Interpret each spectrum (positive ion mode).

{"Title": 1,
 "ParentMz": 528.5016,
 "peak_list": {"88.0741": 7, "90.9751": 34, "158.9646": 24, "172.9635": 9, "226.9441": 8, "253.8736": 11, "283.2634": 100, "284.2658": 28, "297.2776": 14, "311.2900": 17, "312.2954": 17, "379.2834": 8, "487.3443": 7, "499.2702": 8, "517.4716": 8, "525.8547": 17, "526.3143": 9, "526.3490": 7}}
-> Best ion formula, uncertain: C32H66NO4+. A better scan would help confirm this. Some main peaks are unassigned, so the spectrum may be mixed. Retention time: 409 s.

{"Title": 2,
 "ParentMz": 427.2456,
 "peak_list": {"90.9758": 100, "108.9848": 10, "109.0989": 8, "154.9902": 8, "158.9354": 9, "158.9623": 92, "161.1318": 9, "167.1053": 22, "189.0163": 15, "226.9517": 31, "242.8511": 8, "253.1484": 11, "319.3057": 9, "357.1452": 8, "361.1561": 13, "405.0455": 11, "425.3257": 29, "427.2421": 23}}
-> Best ion formula, uncertain: C24H36NaO5+. A better scan would help confirm this. Some main peaks are unassigned, so the spectrum may be mixed. Retention time: 410 s.

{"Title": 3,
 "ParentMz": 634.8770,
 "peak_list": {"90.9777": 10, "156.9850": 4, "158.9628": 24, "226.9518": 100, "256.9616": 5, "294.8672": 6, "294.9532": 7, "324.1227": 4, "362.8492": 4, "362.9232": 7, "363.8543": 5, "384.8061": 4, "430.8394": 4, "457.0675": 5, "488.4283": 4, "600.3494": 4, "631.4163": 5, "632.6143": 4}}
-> Reads as inorganic or metal-containing ion. Confidence 0.65. Retention time: 411 s.

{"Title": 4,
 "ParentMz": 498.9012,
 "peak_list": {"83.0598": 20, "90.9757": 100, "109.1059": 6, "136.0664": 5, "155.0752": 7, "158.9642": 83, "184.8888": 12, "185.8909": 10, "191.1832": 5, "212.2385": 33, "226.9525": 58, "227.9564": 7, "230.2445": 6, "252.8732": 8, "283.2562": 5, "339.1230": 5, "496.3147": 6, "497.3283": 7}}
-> Reads as inorganic or metal-containing ion. Confidence 0.80. Retention time: 412 s.

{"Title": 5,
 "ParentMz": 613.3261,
 "peak_list": {"83.0605": [100, "C4H7N2+"], "84.0627": 6, "158.9646": 14, "200.9536": 24, "201.9574": 5, "205.0458": 4, "216.9275": 11, "234.1511": 5, "240.9248": 7, "263.2413": 7, "281.0517": 5, "326.9249": 4, "361.1500": 4, "395.1999": [5, "C24H23N6+"], "453.3176": 5, "476.4167": 7, "611.4256": 5, "611.8154": 6}}
-> Best ion formula, uncertain: C34H37N12+. A better scan would help confirm this. Confidence 0.76. Retention time: 413 s.

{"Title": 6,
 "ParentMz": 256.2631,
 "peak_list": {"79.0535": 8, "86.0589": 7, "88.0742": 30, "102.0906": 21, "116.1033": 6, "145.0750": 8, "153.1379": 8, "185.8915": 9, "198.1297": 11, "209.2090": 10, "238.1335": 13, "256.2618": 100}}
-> Ion C16H34NO+, likely [M+H]+ of C16H33NO; structure open. Retention time: 414 s.

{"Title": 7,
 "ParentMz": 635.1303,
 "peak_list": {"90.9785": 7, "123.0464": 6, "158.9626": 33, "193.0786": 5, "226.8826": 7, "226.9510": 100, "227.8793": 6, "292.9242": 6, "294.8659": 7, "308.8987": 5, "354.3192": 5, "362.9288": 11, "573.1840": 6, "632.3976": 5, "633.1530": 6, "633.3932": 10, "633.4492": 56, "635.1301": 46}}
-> Reads as inorganic or metal-containing ion. A better scan would help confirm this. Confidence 0.78. Retention time: 415 s.

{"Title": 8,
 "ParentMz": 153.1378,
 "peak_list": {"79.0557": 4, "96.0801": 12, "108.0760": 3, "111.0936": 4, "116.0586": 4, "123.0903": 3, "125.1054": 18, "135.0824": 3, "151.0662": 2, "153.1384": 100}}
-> Composition C9H17N2+; not identified further. A better scan would help confirm this. Retention time: 415 s.

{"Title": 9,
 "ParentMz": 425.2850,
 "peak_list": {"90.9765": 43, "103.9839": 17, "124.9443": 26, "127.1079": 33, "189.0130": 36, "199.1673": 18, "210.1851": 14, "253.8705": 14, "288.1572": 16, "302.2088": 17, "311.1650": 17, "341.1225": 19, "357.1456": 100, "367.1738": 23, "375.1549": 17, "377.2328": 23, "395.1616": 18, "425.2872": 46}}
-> Best ion formula, uncertain: C22H42NaO6+. A better scan would help confirm this. Some main peaks are unassigned, so the spectrum may be mixed. Retention time: 416 s.

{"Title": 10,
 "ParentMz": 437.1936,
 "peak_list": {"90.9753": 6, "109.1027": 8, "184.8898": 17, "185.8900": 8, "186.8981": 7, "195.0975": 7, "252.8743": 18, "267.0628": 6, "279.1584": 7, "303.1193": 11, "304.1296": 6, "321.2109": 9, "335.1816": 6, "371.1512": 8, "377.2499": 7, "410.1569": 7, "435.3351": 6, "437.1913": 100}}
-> Best ion formula, uncertain: C24H30NaO6+. Retention time: 416 s.

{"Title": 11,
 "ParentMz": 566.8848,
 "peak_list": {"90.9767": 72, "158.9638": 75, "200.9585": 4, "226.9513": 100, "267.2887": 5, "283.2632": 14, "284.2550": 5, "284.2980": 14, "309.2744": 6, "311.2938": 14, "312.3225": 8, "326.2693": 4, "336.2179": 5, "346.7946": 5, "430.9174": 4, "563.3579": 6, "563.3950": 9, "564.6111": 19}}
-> Reads as inorganic or metal-containing ion. Confidence 0.80. Retention time: 417 s.

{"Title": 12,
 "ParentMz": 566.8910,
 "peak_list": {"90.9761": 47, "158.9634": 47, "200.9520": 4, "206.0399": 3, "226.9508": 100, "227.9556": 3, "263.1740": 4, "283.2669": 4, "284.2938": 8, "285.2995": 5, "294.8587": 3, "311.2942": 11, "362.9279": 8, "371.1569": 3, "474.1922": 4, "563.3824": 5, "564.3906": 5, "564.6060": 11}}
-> Reads as inorganic or metal-containing ion. Confidence 0.80. Retention time: 418 s.

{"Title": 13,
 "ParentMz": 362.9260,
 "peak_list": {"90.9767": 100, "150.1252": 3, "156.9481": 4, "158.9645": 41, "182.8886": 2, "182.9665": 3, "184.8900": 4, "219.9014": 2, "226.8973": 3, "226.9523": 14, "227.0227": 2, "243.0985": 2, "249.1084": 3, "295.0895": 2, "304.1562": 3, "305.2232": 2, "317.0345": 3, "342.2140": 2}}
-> Reads as inorganic or metal-containing ion. Confidence 0.80. Retention time: 419 s.

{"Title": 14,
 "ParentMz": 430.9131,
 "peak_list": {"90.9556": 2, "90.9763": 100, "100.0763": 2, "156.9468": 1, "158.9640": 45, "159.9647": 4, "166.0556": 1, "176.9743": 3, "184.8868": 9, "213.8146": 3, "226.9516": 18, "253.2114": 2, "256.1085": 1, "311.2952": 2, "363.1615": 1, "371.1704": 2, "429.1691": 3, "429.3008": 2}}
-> Probably not a sample metabolite as such: salt cluster ion, C6H6O12Na7+. Confidence 0.84. Retention time: 420 s.

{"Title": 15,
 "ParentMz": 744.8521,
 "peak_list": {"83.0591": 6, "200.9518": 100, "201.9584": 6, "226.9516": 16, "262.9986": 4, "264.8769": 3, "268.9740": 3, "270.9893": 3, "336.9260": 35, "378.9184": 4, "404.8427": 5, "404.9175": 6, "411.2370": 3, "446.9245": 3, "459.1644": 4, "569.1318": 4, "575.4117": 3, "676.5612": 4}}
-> Probably not a sample metabolite as such: salt cluster ion, C8H13O22PNa11+. Confidence 0.62. Retention time: 421 s.

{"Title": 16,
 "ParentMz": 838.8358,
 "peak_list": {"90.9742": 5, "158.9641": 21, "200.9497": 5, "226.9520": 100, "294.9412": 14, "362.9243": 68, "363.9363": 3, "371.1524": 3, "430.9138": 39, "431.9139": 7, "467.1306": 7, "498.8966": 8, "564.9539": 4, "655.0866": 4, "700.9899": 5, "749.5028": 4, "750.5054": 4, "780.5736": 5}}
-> Probably not a sample metabolite as such: salt cluster ion, C12H12O24Na13+. Confidence 0.71. Retention time: 421 s.

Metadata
MS platform: maXis
Run type: blank
Method: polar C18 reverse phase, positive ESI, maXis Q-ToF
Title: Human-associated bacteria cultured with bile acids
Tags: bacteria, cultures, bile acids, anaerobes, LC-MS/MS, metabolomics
